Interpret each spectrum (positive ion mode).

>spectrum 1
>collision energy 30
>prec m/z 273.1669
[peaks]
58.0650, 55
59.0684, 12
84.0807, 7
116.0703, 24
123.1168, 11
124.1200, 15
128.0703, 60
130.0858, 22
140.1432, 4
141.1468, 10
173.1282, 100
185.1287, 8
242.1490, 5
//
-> Small ions: 123.1168 C9H15+, 84.0807 C5H10N+, 58.0650 C3H8N+. No formula scored well. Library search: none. The spectrum may be mixed. Observed at 0.8 min.

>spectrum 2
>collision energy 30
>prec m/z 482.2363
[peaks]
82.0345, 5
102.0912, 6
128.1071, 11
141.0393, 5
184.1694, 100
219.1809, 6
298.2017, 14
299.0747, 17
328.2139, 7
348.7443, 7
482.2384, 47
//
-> Small ions: 128.1071 C7H14NO+, 102.0912 C5H12NO+. No formula scored well. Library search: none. Observed at 0.8 min.

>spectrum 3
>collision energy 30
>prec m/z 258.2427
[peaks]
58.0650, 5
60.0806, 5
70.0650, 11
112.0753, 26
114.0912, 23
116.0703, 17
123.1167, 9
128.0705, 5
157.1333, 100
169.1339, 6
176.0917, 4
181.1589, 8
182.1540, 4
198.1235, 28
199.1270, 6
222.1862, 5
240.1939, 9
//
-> Tentative composition C15H32NO2+. A better scan would help confirm this. The spectrum may be mixed. Observed at 0.8 min.

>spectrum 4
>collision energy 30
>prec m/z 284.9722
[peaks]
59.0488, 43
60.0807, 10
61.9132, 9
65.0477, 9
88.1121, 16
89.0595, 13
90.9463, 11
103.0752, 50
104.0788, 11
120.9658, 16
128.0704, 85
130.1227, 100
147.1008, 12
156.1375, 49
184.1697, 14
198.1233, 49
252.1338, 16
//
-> Small ions: 60.0807 C3H10N+, 59.0488 C3H7O+. No formula scored well. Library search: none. The spectrum may be mixed. Observed at 0.8 min.

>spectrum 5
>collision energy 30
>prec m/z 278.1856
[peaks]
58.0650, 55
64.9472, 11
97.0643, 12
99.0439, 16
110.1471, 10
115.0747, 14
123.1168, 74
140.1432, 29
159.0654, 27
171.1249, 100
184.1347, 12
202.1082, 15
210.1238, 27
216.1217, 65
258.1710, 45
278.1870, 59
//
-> Losses from the precursor: C5H8 to 210.1238. Small ions: 140.1432 C9H18N+, 123.1168 C9H15+, 115.0747 C6H11O2+, 99.0439 C5H7O2+, 97.0643 C6H9O+, 58.0650 C3H8N+. No formula scored well. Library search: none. Observed at 0.8 min.

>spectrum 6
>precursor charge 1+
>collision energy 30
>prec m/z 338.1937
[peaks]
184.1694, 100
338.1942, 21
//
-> [M+Na]+ of C16H29NO5; a weak lead is COC(=O)CCC(=O)OCCN1C(C)(C)CC(O)CC1(C)C or something close to it. Another ion of the same compound would help confirm this. (p = 0.51). Observed at 0.8 min.
Peak formulas, by exact mass: 338.1942 C16H29NNaO5+ (precursor); 184.1694 C11H22NO+ (loss of C5H7NaO4)

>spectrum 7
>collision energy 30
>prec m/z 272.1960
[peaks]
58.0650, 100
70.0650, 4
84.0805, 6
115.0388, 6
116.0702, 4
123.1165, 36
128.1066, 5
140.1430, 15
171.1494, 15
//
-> Small ions: 140.1430 C9H18N+, 123.1165 C9H15+, 115.0388 C5H7O3+, 84.0805 C5H10N+, 58.0650 C3H8N+. No formula scored well. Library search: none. The spectrum may be mixed. Observed at 0.8 min.

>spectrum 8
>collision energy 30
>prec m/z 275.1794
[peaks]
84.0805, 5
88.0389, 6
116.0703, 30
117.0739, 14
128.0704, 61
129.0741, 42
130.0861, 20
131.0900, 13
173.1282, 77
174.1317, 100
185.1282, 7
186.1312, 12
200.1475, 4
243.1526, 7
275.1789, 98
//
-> Tentative composition C12H24N3O4+. What was isolated is the M+1 isotope of that ion. (p = 0.79). Observed at 0.8 min.

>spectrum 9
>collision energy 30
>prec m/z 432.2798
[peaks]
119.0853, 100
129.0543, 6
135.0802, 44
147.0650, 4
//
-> Likely Nonaethylene glycol, OCCOCCOCCOCCOCCOCCOCCOCCOCCO (C18H38O10, [M+NH4]+). A better scan would help confirm this. (p = 0.85) The spectrum may be mixed. Observed at 0.8 min.
Peak formulas, by exact mass: 147.0650 C6H11O4+; 135.0802 C9H11O+; 129.0543 C6H9O3+; 119.0853 C9H11+
Possible structures for C18H38O10 [M+NH4]+ (probability): Nonaethylene glycol, OCCOCCOCCOCCOCCOCCOCCOCCOCCO, p=0.85; other, p=0.15

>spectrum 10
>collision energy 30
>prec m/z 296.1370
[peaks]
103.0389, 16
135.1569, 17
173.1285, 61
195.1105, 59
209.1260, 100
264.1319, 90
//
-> Small ions: 173.1285 C8H17N2O2+, 103.0389 C4H7O3+. No formula scored well. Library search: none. The spectrum may be mixed. Observed at 0.8 min.

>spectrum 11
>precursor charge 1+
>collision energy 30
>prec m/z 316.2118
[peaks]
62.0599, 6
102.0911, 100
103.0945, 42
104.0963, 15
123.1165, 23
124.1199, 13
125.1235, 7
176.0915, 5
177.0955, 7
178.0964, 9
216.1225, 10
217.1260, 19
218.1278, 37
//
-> Tentative composition C16H30NO5+. (p = 0.79). Observed at 0.8 min.
Peak formulas, by exact mass: 216.1225 C10H18NO4+ (loss of C6H12O); 176.0915 C7H14NO4+ (loss of C9H16O); 123.1165 C9H15+ (loss of C7H15NO5); 102.0911 C5H12NO+; 62.0599 C2H8NO+
Possible structures for C16H29NO5 [M+H]+ (probability): COC(=O)CCC(=O)OCCN1C(C)(C)CC(O)CC1(C)C, p=0.45; other, p=0.55

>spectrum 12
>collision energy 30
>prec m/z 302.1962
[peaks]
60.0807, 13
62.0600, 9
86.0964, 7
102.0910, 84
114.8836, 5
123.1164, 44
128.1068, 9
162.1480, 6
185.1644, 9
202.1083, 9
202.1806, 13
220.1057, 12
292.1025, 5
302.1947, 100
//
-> [M+H]+ of C15H27NO5; best candidate, uncertain: CC1(C)CC(OC(=O)CCC(=O)O)CC(C)(C)N1CCO. (p = 0.67). Observed at 0.8 min.
Peak formulas, by exact mass: 302.1947 C15H28NO5+ (precursor); 202.1806 C11H24NO2+ (loss of C4H4O3); 162.1480 C8H20NO2+ (loss of C7H8O3); 128.1068 C7H14NO+ (loss of C8H14O4); 123.1164 C9H15+ (loss of C6H13NO5); 102.0910 C5H12NO+; 86.0964 C5H12N+; 62.0600 C2H8NO+; 60.0807 C3H10N+
Possible structures for C15H27NO5 [M+H]+ (probability): CC1(C)CC(OC(=O)CCC(=O)O)CC(C)(C)N1CCO, p=0.67; other, p=0.33

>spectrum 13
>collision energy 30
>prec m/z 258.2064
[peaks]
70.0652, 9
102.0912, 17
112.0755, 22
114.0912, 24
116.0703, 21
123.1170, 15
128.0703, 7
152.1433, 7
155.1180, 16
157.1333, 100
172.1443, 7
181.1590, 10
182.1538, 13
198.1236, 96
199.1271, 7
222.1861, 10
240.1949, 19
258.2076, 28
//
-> The ion is C14H28NO3+. The spectrum may be mixed. Observed at 0.8 min.

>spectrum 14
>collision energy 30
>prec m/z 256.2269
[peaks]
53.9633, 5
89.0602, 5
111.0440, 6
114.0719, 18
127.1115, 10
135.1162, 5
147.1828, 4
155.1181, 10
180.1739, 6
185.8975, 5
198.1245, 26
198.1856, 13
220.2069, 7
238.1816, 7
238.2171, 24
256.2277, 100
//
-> The ion is C15H30NO2+. The spectrum may be mixed. Observed at 0.8 min.

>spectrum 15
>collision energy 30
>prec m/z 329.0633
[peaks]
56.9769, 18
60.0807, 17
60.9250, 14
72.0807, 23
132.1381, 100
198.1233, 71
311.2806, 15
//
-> The ion is C12H18KO8+. Another ion of the same compound would help confirm this. Observed at 0.8 min.

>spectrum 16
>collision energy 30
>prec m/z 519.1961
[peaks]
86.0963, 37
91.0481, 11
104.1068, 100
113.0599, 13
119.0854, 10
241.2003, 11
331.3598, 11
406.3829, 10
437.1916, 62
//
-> Small ions: 119.0854 C9H11+, 113.0599 C6H9O2+, 104.1068 C5H14NO+, 86.0963 C5H12N+. Possible markers: 104.1068 (choline), 86.0963 (leucine or isoleucine immonium). No formula scored well. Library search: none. Observed at 0.8 min.

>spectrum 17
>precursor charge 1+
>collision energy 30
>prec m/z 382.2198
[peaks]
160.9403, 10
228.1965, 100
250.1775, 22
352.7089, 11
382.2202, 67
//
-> The ion is C18H33NNaO6+. Another ion of the same compound would help confirm this. Observed at 0.8 min.

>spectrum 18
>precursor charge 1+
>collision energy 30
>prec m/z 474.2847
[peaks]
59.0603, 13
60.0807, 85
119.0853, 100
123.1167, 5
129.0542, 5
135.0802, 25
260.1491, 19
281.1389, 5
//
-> Tentative composition C27H40NO6+. (p = 0.69). Observed at 0.8 min.
Peak formulas, by exact mass: 260.1491 C12H22NO5+; 135.0802 C9H11O+; 129.0542 C6H9O3+; 123.1167 C9H15+; 119.0853 C9H11+; 60.0807 C3H10N+

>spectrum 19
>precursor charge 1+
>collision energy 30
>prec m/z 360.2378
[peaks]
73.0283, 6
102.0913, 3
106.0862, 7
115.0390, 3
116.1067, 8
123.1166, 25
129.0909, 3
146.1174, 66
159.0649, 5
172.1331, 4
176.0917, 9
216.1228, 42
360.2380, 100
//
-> C18H34NO6+; most likely C18H33NO6 as [M+H]+. No structure assigned. (p = 0.87). Observed at 0.8 min.
Peak formulas, by exact mass: 360.2380 C18H34NO6+ (precursor); 216.1228 C10H18NO4+ (loss of C8H16O2); 176.0917 C7H14NO4+ (loss of C11H20O2); 172.1331 C9H18NO2+ (loss of C9H16O4); 159.0649 C7H11O4+; 146.1174 C7H16NO2+; 129.0909 C7H13O2+; 123.1166 C9H15+; 116.1067 C6H14NO+; 115.0390 C5H7O3+; 106.0862 C4H12NO2+; 102.0913 C5H12NO+; 73.0283 C3H5O2+
Possible structures for C18H33NO6 [M+H]+ (probability): COC(=O)CCC(=O)OC1CC(C)(C)N(OCC(C)(C)O)C(C)(C)C1, p=0.34; CC(C)(O)CON1C(C)(C)CC(OC(=O)CCCC(=O)O)CC1(C)C, p=0.11; other, p=0.55

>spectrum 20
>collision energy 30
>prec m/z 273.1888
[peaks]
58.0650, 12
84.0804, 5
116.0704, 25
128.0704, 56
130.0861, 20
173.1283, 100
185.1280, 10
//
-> C14H26NO4+; most likely C14H25NO4 as [M+H]+. No structure assigned. Class: Fatty Acyls. What was isolated is the M+1 isotope of that ion. (p = 0.91) The spectrum may be mixed. Observed at 0.8 min.

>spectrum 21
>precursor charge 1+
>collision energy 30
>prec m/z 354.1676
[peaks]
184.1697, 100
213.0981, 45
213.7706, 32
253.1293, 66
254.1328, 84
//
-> The ion is C16H29KNO5+. Another ion of the same compound would help confirm this. Observed at 0.8 min.

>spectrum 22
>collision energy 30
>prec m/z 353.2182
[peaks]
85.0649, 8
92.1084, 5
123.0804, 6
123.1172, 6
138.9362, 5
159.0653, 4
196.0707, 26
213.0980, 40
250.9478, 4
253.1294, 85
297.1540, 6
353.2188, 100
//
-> Small ions: 123.0804 C8H11O+, 85.0649 C5H9O+. No formula scored well. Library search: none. Observed at 0.8 min.

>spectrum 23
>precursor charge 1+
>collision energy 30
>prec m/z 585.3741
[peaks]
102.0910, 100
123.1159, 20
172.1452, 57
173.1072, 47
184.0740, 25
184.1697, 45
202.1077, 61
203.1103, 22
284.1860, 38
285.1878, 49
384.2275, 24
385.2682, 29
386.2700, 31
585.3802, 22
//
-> Small ions: 173.1072 C11H13N2+, 102.0910 C5H12NO+. No formula scored well. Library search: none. Observed at 0.8 min.

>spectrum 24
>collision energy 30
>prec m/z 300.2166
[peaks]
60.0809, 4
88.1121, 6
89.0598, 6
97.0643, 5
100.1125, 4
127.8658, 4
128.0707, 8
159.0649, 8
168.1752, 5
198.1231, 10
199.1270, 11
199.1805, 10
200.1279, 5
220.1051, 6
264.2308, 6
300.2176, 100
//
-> Tentative composition C16H30NO4+. A better scan would help confirm this. (p = 0.73). Observed at 0.8 min.
Peak formulas, by exact mass: 300.2176 C16H30NO4+ (precursor); 168.1752 C11H22N+ (loss of C5H8O4); 159.0649 C7H11O4+ (loss of C9H19N); 128.0707 C6H10NO2+ (loss of C10H20O2); 100.1125 C6H14N+; 97.0643 C6H9O+; 88.1121 C5H14N+; 60.0809 C3H10N+

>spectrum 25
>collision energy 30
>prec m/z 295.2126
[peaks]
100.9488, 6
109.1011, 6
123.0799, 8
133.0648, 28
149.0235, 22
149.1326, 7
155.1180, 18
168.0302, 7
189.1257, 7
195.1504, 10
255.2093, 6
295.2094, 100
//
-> Small ions: 155.1180 C8H15N2O+, 149.1326 C11H17+, 109.1011 C8H13+. No formula scored well. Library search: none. The spectrum may be mixed. Observed at 0.8 min.

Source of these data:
Sample origin: Caenorhabditis elegans
Mass spectrometer: Thermo Orbitrap ID-X Tribrid
Study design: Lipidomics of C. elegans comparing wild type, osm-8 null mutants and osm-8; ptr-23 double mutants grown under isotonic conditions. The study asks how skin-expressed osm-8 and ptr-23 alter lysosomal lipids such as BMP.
Time: day 1 adult
Material: whole worms (day 1 adults)
Method: positive mode lipidomics, C18
Medium: NGM plates with OP50, 51 mM NaCl
Genotype: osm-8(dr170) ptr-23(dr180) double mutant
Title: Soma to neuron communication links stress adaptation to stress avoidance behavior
